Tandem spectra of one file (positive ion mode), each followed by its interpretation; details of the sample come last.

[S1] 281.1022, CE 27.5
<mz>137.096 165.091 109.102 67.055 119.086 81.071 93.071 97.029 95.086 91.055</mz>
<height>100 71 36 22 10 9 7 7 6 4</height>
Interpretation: Likely formula C14H16O6 ([M+H]+, ion C14H17O6+).
Peak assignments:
- m/z 165.091 C10H13O2+ (loss of C4H4O4)
- m/z 137.096 C9H13O+ (loss of C5H4O5)
- m/z 119.086 C9H11+ (loss of C5H6O6)
- m/z 109.102 C8H13+ (loss of C6H4O6)
- m/z 97.029 C5H5O2+ (loss of C9H12O4)
- m/z 95.086 C7H11+ (loss of C7H6O6)
- m/z 93.071 C7H9+ (loss of C7H8O6)
- m/z 91.055 C7H7+ (loss of C7H10O6)
- m/z 81.071 C6H9+
- m/z 67.055 C5H7+

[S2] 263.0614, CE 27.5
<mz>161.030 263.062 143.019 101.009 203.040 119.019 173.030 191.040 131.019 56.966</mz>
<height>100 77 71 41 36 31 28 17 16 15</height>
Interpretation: Mass differences fit C2H4O2 to 203.040, C5H8O4 to 131.019, C6H10O5 to 101.009. No formula scored well. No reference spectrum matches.

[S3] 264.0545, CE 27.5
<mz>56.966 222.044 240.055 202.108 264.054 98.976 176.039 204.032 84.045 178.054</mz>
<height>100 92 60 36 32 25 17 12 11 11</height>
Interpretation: Probably not a sample metabolite as such: calcium adduct ion, CaC11H14NO4+.

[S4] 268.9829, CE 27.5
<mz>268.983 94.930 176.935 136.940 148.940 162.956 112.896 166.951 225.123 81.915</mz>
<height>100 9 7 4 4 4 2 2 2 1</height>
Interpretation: Likely inorganic or metal-containing ion.

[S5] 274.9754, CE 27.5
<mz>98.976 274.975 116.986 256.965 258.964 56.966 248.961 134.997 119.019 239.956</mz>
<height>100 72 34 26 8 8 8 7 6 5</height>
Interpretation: Likely inorganic or metal-containing ion.

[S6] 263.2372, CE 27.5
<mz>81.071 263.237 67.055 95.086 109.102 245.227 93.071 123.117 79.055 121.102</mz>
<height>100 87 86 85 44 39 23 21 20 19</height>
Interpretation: The ion is C18H31O+. Class: Fatty Acyls.
Peak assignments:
- m/z 263.237 C18H31O+ (precursor)
- m/z 245.227 C18H29+ (loss of H2O)
- m/z 123.117 C9H15+ (loss of C9H16O)
- m/z 121.102 C9H13+ (loss of C9H18O)
- m/z 109.102 C8H13+ (loss of C10H18O)
- m/z 95.086 C7H11+ (loss of C11H20O)
- m/z 93.071 C7H9+ (loss of C11H22O)
- m/z 81.071 C6H9+ (loss of C12H22O)
- m/z 79.055 C6H7+ (loss of C12H24O)
- m/z 67.055 C5H7+ (loss of C13H24O)

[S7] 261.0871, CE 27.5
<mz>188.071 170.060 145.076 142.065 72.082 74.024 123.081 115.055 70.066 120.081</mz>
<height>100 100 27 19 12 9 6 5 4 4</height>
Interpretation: [M+H]+ of C13H12N2O4, probably O=C(O)C1Cc2c([nH]c3ccccc23)C(C(=O)O)N1.
Structure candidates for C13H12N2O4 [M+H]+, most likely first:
- 0.71 O=C(O)C1Cc2c([nH]c3ccccc23)C(C(=O)O)N1
- 0.29 other
Peak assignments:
- m/z 188.071 C11H10NO2+ (loss of C2H3NO2)
- m/z 170.060 C11H8NO+ (loss of C2H5NO3)
- m/z 145.076 C9H9N2+ (loss of C4H4O4)
- m/z 142.065 C10H8N+ (loss of C3H5NO4)
- m/z 120.081 C8H10N+ (loss of C5H3NO4)
- m/z 115.055 C9H7+ (loss of C4H6N2O4)
- m/z 74.024 C2H4NO2+ (loss of C11H9NO2)
- m/z 70.066 C4H8N+ (loss of C9H5NO4)

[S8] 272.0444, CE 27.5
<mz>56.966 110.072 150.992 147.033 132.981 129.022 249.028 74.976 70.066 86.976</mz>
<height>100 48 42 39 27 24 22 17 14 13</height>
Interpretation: Low-mass fragments fit 110.072 C5H8N3+. Often a marker: 110.072 (histidine immonium); isomers are possible. No formula scored well. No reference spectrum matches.

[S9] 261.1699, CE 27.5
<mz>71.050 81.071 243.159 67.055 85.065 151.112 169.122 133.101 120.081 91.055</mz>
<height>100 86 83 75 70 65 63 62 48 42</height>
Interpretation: Mass differences fit H2O to 243.159. Low-mass fragments fit 169.122 C10H17O2+, 120.081 C8H10N+, 85.065 C5H9O+, 81.071 C6H9+. Often a marker: 120.081 (phenylalanine immonium); isomers are possible. No formula scored well. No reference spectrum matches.

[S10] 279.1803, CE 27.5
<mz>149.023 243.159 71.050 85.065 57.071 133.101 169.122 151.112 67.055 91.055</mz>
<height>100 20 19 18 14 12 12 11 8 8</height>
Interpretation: Likely formula C13H26O6 ([M+H]+, ion C13H27O6+).
Peak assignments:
- m/z 243.159 C13H23O4+ (loss of 2 H2O)
- m/z 169.122 C10H17O2+ (loss of C3H10O4)
- m/z 151.112 C10H15O+ (loss of C3H12O5)
- m/z 133.101 C10H13+ (loss of C3H14O6)
- m/z 91.055 C7H7+ (loss of C6H20O6)
- m/z 85.065 C5H9O+ (loss of C8H18O5)
- m/z 71.050 C4H7O+
- m/z 67.055 C5H7+
- m/z 57.071 C4H9+

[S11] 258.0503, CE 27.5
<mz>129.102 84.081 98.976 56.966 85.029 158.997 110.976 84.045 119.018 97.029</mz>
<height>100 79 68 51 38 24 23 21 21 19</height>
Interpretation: Low-mass fragments fit 97.029 C5H5O2+, 85.029 C4H5O2+, 84.045 C4H6NO+. Often a marker: 84.045 (glutamate or glutamine fragment); isomers are possible. No formula scored well. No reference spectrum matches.

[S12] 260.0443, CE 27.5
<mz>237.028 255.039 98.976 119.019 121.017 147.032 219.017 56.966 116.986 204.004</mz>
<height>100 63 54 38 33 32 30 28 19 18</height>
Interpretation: Mass differences fit C8H13NO5 to 56.966. No formula scored well. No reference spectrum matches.

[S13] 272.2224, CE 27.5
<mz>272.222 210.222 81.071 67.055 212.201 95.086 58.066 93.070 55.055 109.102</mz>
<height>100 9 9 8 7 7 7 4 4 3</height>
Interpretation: Likely formula C15H29NO3 ([M+H]+, ion C15H30NO3+).
Peak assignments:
- m/z 272.222 C15H30NO3+ (precursor)
- m/z 212.201 C13H26NO+ (loss of C2H4O2)
- m/z 210.222 C14H28N+ (loss of CH2O3)
- m/z 109.102 C8H13+ (loss of C7H17NO3)
- m/z 95.086 C7H11+ (loss of C8H19NO3)
- m/z 93.070 C7H9+ (loss of C8H21NO3)
- m/z 81.071 C6H9+ (loss of C9H21NO3)
- m/z 67.055 C5H7+
- m/z 58.066 C3H8N+
- m/z 55.055 C4H7+

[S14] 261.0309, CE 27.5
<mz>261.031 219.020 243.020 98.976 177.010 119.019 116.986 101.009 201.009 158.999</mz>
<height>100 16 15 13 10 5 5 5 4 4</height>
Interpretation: Mass differences fit H2O to 243.020, C2H2O to 219.020, C2H4O2 to 201.009. No formula scored well. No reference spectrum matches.

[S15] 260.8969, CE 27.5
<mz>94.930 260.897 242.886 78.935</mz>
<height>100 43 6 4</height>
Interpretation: Likely inorganic or metal-containing ion.

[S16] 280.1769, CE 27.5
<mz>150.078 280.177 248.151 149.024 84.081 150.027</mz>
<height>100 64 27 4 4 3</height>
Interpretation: Ion formula probably C13H22N5O2+.
Peak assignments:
- m/z 280.177 C13H22N5O2+ (precursor)
- m/z 248.151 C12H18N5O+ (loss of CH4O)
- m/z 150.078 C6H8N5+ (loss of C7H14O2)

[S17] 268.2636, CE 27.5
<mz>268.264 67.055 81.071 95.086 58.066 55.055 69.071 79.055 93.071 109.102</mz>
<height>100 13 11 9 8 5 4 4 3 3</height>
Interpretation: Likely formula C17H33NO ([M+H]+, ion C17H34NO+).
Peak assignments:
- m/z 268.264 C17H34NO+ (precursor)
- m/z 109.102 C8H13+ (loss of C9H21NO)
- m/z 95.086 C7H11+ (loss of C10H23NO)
- m/z 93.071 C7H9+ (loss of C10H25NO)
- m/z 81.071 C6H9+ (loss of C11H25NO)
- m/z 79.055 C6H7+ (loss of C11H27NO)
- m/z 69.071 C5H9+ (loss of C12H25NO)
- m/z 67.055 C5H7+
- m/z 58.066 C3H8N+
- m/z 55.055 C4H7+

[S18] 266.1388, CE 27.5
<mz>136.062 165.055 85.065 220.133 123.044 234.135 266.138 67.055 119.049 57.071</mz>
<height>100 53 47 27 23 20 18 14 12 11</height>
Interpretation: The ion is C14H20NO4+.
Peak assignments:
- m/z 266.138 C14H20NO4+ (precursor)
- m/z 220.133 C13H18NO2+ (loss of CH2O2)
- m/z 165.055 C9H9O3+ (loss of C5H11NO)
- m/z 123.044 C7H7O2+ (loss of C7H13NO2)
- m/z 119.049 C8H7O+ (loss of C6H13NO3)
- m/z 85.065 C5H9O+ (loss of C9H11NO3)
- m/z 67.055 C5H7+ (loss of C9H13NO4)
- m/z 57.071 C4H9+

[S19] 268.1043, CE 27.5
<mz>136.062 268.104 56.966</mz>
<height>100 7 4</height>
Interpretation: [M+H]+ of C10H13N5O4, probably Adenosine, Nc1ncnc2c1ncn2C1OC(CO)C(O)C1O.
Structure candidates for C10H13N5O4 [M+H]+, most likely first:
- 0.84 Adenosine, Nc1ncnc2c1ncn2C1OC(CO)C(O)C1O
- 0.16 other
Peak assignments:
- m/z 268.104 C10H14N5O4+ (precursor)
- m/z 136.062 C5H6N5+ protonated adenine

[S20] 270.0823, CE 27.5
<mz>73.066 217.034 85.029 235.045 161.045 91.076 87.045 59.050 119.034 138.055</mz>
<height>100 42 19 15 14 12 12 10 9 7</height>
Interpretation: Likely formula C8H12O9 ([M+NH4]+, ion C8H16NO9+).
Peak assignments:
- m/z 235.045 C8H11O8+ (loss of H2O + NH3)
- m/z 217.034 C8H9O7+ (loss of 2 H2O + NH3)
- m/z 161.045 C6H9O5+ (loss of C2H7NO4)
- m/z 119.034 C4H7O4+ (loss of C4H9NO5)
- m/z 91.076 C4H11O2+ (loss of C4H5NO7)
- m/z 87.045 C4H7O2+ (loss of C4H9NO7)
- m/z 85.029 C4H5O2+ (loss of C4H11NO7)
- m/z 73.066 C4H9O+ (loss of C4H7NO8)
- m/z 59.050 C3H7O+

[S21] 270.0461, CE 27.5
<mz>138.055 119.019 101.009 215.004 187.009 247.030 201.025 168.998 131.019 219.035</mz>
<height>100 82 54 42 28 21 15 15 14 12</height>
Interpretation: No formula scored well. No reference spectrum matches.

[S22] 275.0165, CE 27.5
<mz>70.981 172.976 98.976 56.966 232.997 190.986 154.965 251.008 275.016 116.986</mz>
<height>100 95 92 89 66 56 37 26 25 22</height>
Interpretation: Probably not a sample metabolite as such: calcium adduct ion, CaC4H13NO10+.

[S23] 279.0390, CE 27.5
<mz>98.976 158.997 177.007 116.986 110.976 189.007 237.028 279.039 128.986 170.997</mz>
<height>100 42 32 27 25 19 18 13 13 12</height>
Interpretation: Probably not a sample metabolite as such: calcium adduct ion, CaC8H15O8+.

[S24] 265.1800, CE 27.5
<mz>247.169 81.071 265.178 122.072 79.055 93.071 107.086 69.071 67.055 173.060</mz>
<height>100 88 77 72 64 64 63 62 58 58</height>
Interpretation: Mass differences fit H2O to 247.169. Low-mass fragments fit 107.086 C8H11+, 93.071 C7H9+, 81.071 C6H9+, 79.055 C6H7+. No formula scored well. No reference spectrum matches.

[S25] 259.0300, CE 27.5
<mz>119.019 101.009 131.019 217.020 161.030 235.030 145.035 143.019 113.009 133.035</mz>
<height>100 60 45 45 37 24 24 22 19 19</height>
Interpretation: Mass differences fit C2H2O to 217.020. No formula scored well. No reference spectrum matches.

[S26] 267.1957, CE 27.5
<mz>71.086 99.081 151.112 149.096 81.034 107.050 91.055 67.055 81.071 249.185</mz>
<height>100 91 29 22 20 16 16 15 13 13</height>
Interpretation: Tentatively the lipid FA 16:3;O (C16H26O3, [M+H]+).
Peak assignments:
- m/z 249.185 C16H25O2+ (loss of H2O)
- m/z 151.112 C10H15O+ (loss of C6H12O2)
- m/z 149.096 C10H13O+ (loss of C6H14O2)
- m/z 107.050 C7H7O+ (loss of C9H20O2)
- m/z 99.081 C6H11O+ (loss of C10H16O2)
- m/z 91.055 C7H7+ (loss of C9H20O3)
- m/z 81.071 C6H9+ (loss of C10H18O3)
- m/z 81.034 C5H5O+ (loss of C11H22O2)
- m/z 71.086 C5H11+ (loss of C11H16O3)
- m/z 67.055 C5H7+

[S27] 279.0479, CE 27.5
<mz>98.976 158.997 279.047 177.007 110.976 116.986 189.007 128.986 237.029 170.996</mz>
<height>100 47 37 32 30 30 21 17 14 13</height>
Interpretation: Probably not a sample metabolite as such: calcium adduct ion, CaC5H16N2O7Na+.

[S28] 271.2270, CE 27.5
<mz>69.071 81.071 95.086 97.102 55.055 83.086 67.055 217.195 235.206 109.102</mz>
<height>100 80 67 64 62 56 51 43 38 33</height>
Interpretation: The ion is C16H31O3+.
Peak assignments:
- m/z 235.206 C16H27O+ (loss of 2 H2O)
- m/z 217.195 C16H25+ (loss of 3 H2O)
- m/z 109.102 C8H13+ (loss of C8H18O3)
- m/z 97.102 C7H13+ (loss of C9H18O3)
- m/z 95.086 C7H11+ (loss of C9H20O3)
- m/z 83.086 C6H11+ (loss of C10H20O3)
- m/z 81.071 C6H9+ (loss of C10H22O3)
- m/z 69.071 C5H9+
- m/z 67.055 C5H7+
- m/z 55.055 C4H7+

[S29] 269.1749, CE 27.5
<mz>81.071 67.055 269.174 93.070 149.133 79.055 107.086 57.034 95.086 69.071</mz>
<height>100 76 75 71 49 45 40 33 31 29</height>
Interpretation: Low-mass fragments fit 149.133 C11H17+, 107.086 C8H11+, 95.086 C7H11+, 93.070 C7H9+, 81.071 C6H9+, 79.055 C6H7+. No formula scored well. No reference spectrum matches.

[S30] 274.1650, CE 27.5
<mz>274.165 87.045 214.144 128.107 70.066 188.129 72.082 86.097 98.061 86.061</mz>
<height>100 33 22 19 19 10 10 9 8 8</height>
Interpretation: Mass differences fit C2H4O2 to 214.144, C6H10O4 to 128.107. Tentative formulas, best first: C13H24NO5+ 0.77. If right, neutral C13H23NO5, [M+H]+. If C13H24NO5+: fragments: 214.144 C11H20NO3+, 188.129 C9H18NO3+, 128.107 C7H14NO+, 98.061 C5H8NO+, 87.045 C4H7O2+, 86.097 C5H12N+, 86.061 C4H8NO+, 72.082 C4H10N+, 70.066 C4H8N+. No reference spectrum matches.

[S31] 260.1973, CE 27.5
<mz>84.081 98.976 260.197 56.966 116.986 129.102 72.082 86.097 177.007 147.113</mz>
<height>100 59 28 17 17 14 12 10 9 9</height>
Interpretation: Tentatively H-Lys-Leu-OH, CC(C)CC(NC(=O)C(N)CCCCN)C(=O)O or a related isomer (C12H25N3O3, [M+H]+). Class: Carboxylic acids and derivatives.
Structure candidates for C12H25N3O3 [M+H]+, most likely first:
- 0.22 H-Lys-Leu-OH, CC(C)CC(NC(=O)C(N)CCCCN)C(=O)O
- 0.03 Lysyl-Isoleucine, CCC(C)C(NC(=O)C(N)CCCCN)C(=O)O
- 0.75 other
Peak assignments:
- m/z 260.197 C12H26N3O3+ (precursor)
- m/z 147.113 C6H15N2O2+ (loss of C6H11NO)
- m/z 129.102 C6H13N2O+ (loss of C6H13NO2)
- m/z 86.097 C5H12N+ (loss of C7H14N2O3)
- m/z 84.081 C5H10N+ (loss of C7H16N2O3)
- m/z 72.082 C4H10N+ (loss of C8H16N2O3)

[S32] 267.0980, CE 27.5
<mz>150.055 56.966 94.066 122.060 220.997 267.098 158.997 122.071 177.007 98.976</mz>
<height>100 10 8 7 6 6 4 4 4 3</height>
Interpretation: Likely formula C12H14N2O5 ([M+H]+, ion C12H15N2O5+).
Peak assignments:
- m/z 267.098 C12H15N2O5+ (precursor)
- m/z 150.055 C8H8NO2+ (loss of C4H7NO3)
- m/z 122.060 C7H8NO+ (loss of C5H7NO4)
- m/z 94.066 C6H8N+ (loss of C6H7NO5)

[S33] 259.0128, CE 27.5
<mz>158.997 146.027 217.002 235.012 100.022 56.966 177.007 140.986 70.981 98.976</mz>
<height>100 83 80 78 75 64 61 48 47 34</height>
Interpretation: Mass differences fit C2H2O to 217.002. No formula scored well. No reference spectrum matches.

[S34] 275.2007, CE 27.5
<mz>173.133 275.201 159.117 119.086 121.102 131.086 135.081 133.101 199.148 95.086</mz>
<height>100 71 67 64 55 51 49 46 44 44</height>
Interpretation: Low-mass fragments fit 173.133 C13H17+, 159.117 C12H15+, 135.081 C9H11O+, 133.101 C10H13+, 131.086 C10H11+, 121.102 C9H13+, 119.086 C9H11+, 95.086 C7H11+. No formula scored well. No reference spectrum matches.

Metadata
Organism listed for the study: Solanum nigrum
Instrument: Q Exactive
Data set: Reference metabolome of Solanum nigrum, several tissues, redundant spectra removed
